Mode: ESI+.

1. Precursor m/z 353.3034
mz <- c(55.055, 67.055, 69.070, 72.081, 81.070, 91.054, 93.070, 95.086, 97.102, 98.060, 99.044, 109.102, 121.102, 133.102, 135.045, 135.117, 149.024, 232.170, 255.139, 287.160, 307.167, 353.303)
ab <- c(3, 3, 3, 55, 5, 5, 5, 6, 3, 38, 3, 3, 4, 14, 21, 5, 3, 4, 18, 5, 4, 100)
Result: By mass alone: 135.117 C10H15+, 133.102 C10H13+, 121.102 C9H13+, 109.102 C8H13+, 98.060 C5H8NO+, 95.086 C7H11+, 93.070 C7H9+, 91.054 C7H7+, 81.070 C6H9+, 72.081 C4H10N+, 69.070 C5H9+, 55.055 C4H7+. No confident formula. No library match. RT = 5.1 min

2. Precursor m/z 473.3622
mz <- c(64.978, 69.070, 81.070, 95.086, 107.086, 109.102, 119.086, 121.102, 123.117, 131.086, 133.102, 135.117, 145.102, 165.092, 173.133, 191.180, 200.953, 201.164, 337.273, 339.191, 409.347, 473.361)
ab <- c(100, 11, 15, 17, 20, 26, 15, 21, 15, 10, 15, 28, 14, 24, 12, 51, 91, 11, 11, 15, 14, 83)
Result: Losses from the precursor: CH2O2 + H2O to 409.347. By mass alone: 173.133 C13H17+, 165.092 C10H13O2+, 145.102 C11H13+, 135.117 C10H15+, 133.102 C10H13+, 131.086 C10H11+, 123.117 C9H15+, 121.102 C9H13+, 119.086 C9H11+, 109.102 C8H13+, 107.086 C8H11+, 95.086 C7H11+, 81.070 C6H9+, 69.070 C5H9+. No confident formula. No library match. RT = 5.1 min

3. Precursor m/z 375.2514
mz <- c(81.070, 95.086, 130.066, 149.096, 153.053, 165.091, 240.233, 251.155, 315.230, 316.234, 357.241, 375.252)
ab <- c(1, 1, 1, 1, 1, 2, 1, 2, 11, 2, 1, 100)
assignment <- c("C6H9+", "C7H11+", NA, "C10H13O+", "C6H10NaO3+", "C10H13O2+", NA, NA, "C19H32NaO2+ (C2H4O2 lost)", NA, "C21H34NaO3+ (H2O lost)", "C21H36NaO4+ (precursor)")
Result: C21H36NaO4+; most likely C21H36O4 as [M+Na]+. No structure assigned. Confidence 0.85. RT = 5.1 min

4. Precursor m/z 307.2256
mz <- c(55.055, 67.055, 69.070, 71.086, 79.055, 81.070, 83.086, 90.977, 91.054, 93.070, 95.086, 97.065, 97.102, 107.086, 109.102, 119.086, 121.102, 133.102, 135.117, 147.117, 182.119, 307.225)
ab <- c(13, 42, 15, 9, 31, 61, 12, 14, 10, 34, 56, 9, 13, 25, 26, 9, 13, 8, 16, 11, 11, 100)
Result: By mass alone: 147.117 C11H15+, 135.117 C10H15+, 133.102 C10H13+, 121.102 C9H13+, 119.086 C9H11+, 109.102 C8H13+, 107.086 C8H11+, 97.102 C7H13+, 97.065 C6H9O+, 95.086 C7H11+, 93.070 C7H9+, 91.054 C7H7+, 83.086 C6H11+, 81.070 C6H9+, 79.055 C6H7+, 71.086 C5H11+, 69.070 C5H9+, 67.055 C5H7+, 55.055 C4H7+. Commonly read as 91.054 (benzyl or tropylium), though other structures fit. No confident formula. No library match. RT = 5.1 min

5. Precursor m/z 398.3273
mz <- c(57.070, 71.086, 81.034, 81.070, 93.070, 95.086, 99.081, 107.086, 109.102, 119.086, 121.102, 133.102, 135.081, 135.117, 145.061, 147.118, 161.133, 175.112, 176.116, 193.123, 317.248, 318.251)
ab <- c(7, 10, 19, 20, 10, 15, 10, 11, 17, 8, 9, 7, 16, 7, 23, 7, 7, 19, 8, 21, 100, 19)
assignment <- c("C4H9+", "C5H11+", "C5H5O+", "C6H9+", "C7H9+", "C7H11+", "C6H11O+", "C8H11+", "C8H13+", "C9H11+", "C9H13+", "C10H13+", "C9H11O+", "C10H15+", NA, "C11H15+", "C12H17+", "C12H15O+", NA, "C12H17O2+", "C21H33O2+ (C2H11NO2 lost)", NA)
Result: Ion formula probably C23H44NO4+. Confidence 0.64. RT = 5.1 min

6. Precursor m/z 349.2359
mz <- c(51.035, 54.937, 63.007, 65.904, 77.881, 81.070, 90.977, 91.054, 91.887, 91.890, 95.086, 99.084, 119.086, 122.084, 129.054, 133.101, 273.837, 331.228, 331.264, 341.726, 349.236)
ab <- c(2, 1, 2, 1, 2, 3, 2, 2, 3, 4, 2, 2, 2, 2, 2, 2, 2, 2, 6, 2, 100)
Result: The ion is C19H34NaO4+. This ion alone may not settle the call. RT = 5.2 min

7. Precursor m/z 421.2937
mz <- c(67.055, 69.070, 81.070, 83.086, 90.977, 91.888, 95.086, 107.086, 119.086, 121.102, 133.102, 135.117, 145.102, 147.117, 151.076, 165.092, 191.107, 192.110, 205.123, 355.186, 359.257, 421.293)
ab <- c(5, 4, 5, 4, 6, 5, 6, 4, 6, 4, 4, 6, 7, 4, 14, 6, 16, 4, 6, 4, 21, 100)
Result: By mass alone: 165.092 C10H13O2+, 151.076 C9H11O2+, 145.102 C11H13+, 135.117 C10H15+, 133.102 C10H13+, 121.102 C9H13+, 119.086 C9H11+, 107.086 C8H11+, 95.086 C7H11+, 83.086 C6H11+, 81.070 C6H9+, 69.070 C5H9+, 67.055 C5H7+. No confident formula. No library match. RT = 5.2 min

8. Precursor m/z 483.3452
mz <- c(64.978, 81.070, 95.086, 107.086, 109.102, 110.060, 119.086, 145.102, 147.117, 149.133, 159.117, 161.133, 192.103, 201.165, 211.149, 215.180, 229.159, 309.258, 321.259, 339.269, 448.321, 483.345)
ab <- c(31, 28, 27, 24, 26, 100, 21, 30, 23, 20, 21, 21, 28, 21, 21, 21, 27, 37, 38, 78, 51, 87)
assignment <- c(NA, "C6H9+", "C7H11+", "C8H11+", "C8H13+", NA, "C9H11+", "C11H13+", "C11H15+", "C11H17+", "C12H15+", "C12H17+", NA, "C15H21+", "C16H19+", "C16H23+", "C16H21O+", "C23H33+", NA, "C24H35O+", NA, "C29H48NaO4+ (precursor)")
Result: C29H48NaO4+; most likely C29H48O4 as [M+Na]+. No structure assigned. This ion alone may not settle the call. Confidence 0.78. RT = 5.2 min

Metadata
Organism: Homo sapiens
Mass spectrometer: Q Exactive
Treatment: vegan diet
Material form: lyophilized
Extract: methanol-water (1:1)
Method: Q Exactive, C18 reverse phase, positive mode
Material: feces
Data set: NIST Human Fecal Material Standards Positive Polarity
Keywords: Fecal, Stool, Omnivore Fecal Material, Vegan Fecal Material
